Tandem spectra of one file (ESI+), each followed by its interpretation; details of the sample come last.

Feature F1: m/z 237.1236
237.124 640 C12H17N2O3+ precursor
221.143 50
219.114 90 C12H15N2O2+ (loss of H2O)
195.151 62
191.123 47
190.091 52
189.101 284
188.094 180
179.118 79 C10H15N2O+ (loss of C2H2O2)
179.081 55 C9H11N2O2+ (loss of C3H6O)
173.104 97
161.104 125
160.101 115 C10H12N2+•
159.092 73 C10H11N2+ (loss of C2H6O3)
150.073 101
149.112 86
149.071 999 C8H9N2O+ (loss of C4H8O2)
147.091 213 C9H11N2+ (loss of C3H6O3)
146.085 97
145.075 71
133.077 70 C8H9N2+
123.091 141 C7H11N2+
122.083 159
121.076 130 C7H9N2+
120.084 76
106.066 50 C7H8N+
Annotation?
Best ion formula, uncertain: C12H17N2O3+. The call may need more than this one scan. RT 105 s.

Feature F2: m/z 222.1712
222.174 48 C11H20N5+ precursor
164.126 114
163.123 999 C10H15N2+ (loss of CH5N3)
139.087 123
133.074 36
122.086 98
121.076 126 C7H9N2+
What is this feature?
Likely formula C11H19N5 ([M+H]+, ion C11H20N5+). This scan alone may not settle the call. RT 117 s.

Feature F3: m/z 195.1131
195.114 86 C10H15N2O2+ precursor
149.108 58 C9H13N2+ (loss of CH2O2)
148.094 91
147.091 999 C9H11N2+ (loss of CH4O2)
138.066 104
137.103 109
136.100 281 C8H12N2+•
135.091 473 C8H11N2+ (loss of C2H4O2)
135.043 79 C8H7O2+ (loss of C2H8N2)
123.091 48 C7H11N2+ (loss of C3H4O2)
122.088 79
107.072 44
107.049 86 C7H7O+ (loss of C3H8N2O)
Identity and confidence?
Best ion formula, uncertain: C10H15N2O2+. The call may need more than this one scan. RT 127 s.

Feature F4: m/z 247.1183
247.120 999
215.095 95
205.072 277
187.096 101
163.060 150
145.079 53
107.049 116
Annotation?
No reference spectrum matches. No formula scored well. Mass differences fit C3H6 to 205.072, C2H4O2 to 187.096. RT 148 s.

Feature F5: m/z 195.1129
195.109 70
193.104 86
167.120 44
150.093 44
149.109 82 C9H13N2+ (loss of CH2O2)
148.095 89
148.075 69
147.092 999 C9H11N2+ (loss of CH4O2)
138.066 44
136.099 175 C8H12N2+•
135.092 378 C8H11N2+ (loss of C2H4O2)
135.045 222 C8H7O2+ (loss of C2H8N2)
134.082 55
134.065 51
133.074 51
132.069 74
123.091 57
121.076 139 C7H9N2+ (loss of C3H6O2)
109.072 42
107.062 52
107.047 49
105.048 42
95.050 50 C6H7O+
What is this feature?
Best ion formula, uncertain: C10H15N2O2+. The call may need more than this one scan. RT 169 s.

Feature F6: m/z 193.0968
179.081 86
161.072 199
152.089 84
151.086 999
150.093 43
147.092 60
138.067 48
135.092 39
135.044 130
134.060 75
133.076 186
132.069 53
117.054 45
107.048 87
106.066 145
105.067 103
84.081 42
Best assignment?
Likely formula C10H12N2O2 ([M+H]+, ion C10H13N2O2+). RT 181 s.

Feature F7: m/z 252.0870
206.081 59 C11H12NO3+ (loss of CH2O2)
194.117 62
188.070 91 C11H10NO2+ (loss of CH2O2 + H2O)
174.129 35
163.086 55
159.092 33
147.060 33
146.060 359 C9H8NO+
128.048 49
121.082 57
120.081 999 C8H10N+
118.064 115
108.081 32
103.054 153 C8H7+
Which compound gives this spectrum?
[M+H]+ of C12H13NO5; best candidate, uncertain: n-carboxyacetyl-d-phenylalanine, O=C(O)CC(=O)NC(Cc1ccccc1)C(=O)O. RT 196 s.
Possible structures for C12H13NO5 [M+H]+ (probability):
- n-carboxyacetyl-d-phenylalanine, O=C(O)CC(=O)NC(Cc1ccccc1)C(=O)O 0.51
- none of these 0.49

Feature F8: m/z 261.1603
202.087 220 C12H12NO2+ (loss of C3H9N)
174.091 37
170.060 95
163.121 85
161.079 145
160.075 999 C10H10NO+
145.049 53
144.076 42
144.048 34
143.073 148 C10H9N+•
142.065 77 C10H8N+
132.081 37
81.034 47 C5H5O+
What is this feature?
[M]+ of C15H21N2O2; best candidate, uncertain: COC(=O)C(Cc1c[nH]c2ccccc12)[N+](C)(C)C. RT 197 s.
Possible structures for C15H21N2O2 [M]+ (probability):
- COC(=O)C(Cc1c[nH]c2ccccc12)[N+](C)(C)C 0.54
- none of these 0.46

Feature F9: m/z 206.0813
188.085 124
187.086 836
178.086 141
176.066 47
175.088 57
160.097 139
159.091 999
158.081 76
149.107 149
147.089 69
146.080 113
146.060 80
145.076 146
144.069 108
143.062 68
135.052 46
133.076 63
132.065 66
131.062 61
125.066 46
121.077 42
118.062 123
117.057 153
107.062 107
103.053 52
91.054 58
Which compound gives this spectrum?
Ion formula C11H12NO3+; adduct and structure open. Another ion of the same compound would help confirm this. Some main peaks are unassigned, so the spectrum may be mixed. RT 198 s.

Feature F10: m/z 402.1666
402.168 899 C20H24N3O6+ precursor
251.119 129
250.120 999 C12H16N3O3+
234.090 32
233.092 293 C12H13N2O3+
208.097 104 C11H14NO3+
207.067 30
192.075 77
191.071 631 C11H11O3+
190.086 42
173.061 46 C11H9O2+
163.077 47
152.044 32
151.041 59
149.057 34
147.043 40
133.971 44
123.043 60
121.065 38
112.087 119 C5H10N3+
95.060 31
83.061 47 C4H7N2+
70.066 93 C4H8N+
Which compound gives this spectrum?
Likely formula C20H23N3O6 ([M+H]+, ion C20H24N3O6+). RT 204 s.

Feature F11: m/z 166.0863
121.083 127
120.080 999 C8H10N+ (loss of CH2O2)
105.044 74
104.058 59
103.055 618 C8H7+ (loss of CH5NO2)
94.066 54 C6H8N+ (loss of C3H4O2)
93.069 95
91.053 61 C7H7+ (loss of C2H5NO2)
84.958 70
Which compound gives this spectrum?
Best ion formula, uncertain: C9H12NO2+. The call may need more than this one scan. RT 206 s.
Possible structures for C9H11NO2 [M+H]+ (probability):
- Phenylalanine, NC(Cc1ccccc1)C(=O)O 0.46
- none of these 0.54

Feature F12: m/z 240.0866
226.069 71
208.060 275 C10H10NO4+ (loss of CH4O)
198.075 214 C9H12NO4+ (loss of C2H2O)
190.050 36
181.068 78
180.065 999 C9H10NO3+ (loss of C2H4O2)
162.055 113 C9H8NO2+ (loss of C2H6O3)
152.070 332 C8H10NO2+ (loss of C3H4O3)
146.083 33
134.060 153 C8H8NO+
124.039 294 C6H6NO2+
106.064 56
105.045 30
98.976 33
79.056 31
What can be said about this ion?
Best ion formula, uncertain: C11H14NO5+. The call may need more than this one scan. RT 208 s.

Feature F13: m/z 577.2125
409.096 117
365.119 109
307.103 286 C12H19O9+
289.092 287 C12H17O8+
287.052 135
275.054 81
271.085 203
247.060 110 C13H11O5+
235.098 86
218.086 63
217.087 222 C13H13O3+
205.069 75
199.072 96
188.066 64
187.056 72
175.073 98
163.062 279
146.052 110
145.048 803
139.039 65 C7H7O3+
135.043 79 C8H7O2+
127.040 999 C6H7O3+
123.043 88
109.028 98 C6H5O2+
103.039 312 C4H7O3+
99.045 79 C5H7O2+
97.029 109 C5H5O2+
85.030 165
What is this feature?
Likely formula C25H36O15 ([M+H]+, ion C25H37O15+). Another ion of the same compound would help confirm this. RT 209 s.

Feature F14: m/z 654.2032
654.196 34 C29H36NO16+ precursor
546.172 49
545.168 161
544.167 670 C23H30NO14+
526.152 89
508.147 37
482.165 140 C22H28NO11+
401.124 58
400.123 241 C17H22NO10+
382.114 105 C17H20NO9+
364.103 48 C17H18NO8+
337.108 32
280.082 64 C13H14NO6+
256.079 77
255.071 35
254.066 210 C11H12NO6+
239.073 85
238.070 516 C11H12NO5+
221.063 183
220.060 999 C11H10NO4+
196.059 35
145.049 72 C6H9O4+
129.056 41
127.039 99 C6H7O3+
124.040 146 C6H6NO2+
106.029 127 C6H4NO+
98.032 99
97.029 832 C5H5O2+
What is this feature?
Best ion formula, uncertain: C29H36NO16+. RT 211 s.

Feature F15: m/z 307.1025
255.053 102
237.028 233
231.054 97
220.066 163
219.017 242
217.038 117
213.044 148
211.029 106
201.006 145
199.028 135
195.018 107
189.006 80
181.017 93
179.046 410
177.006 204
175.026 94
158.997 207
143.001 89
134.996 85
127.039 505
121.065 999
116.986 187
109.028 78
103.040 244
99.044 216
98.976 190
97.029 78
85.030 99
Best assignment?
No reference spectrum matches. No formula scored well. Mass differences fit C6H12O6 to 127.039. Low-mass fragments fit 109.028 C6H5O2+, 103.040 C4H7O3+, 99.044 C5H7O2+, 97.029 C5H5O2+. RT 214 s.

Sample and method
Source given for the study: food metagenome
Acquired on: maXis
Preparation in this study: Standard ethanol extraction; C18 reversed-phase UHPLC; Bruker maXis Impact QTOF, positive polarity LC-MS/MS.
Extract: ethanol
Method: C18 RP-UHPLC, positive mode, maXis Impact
Project: GFOP - Food - Plate11 grain nut
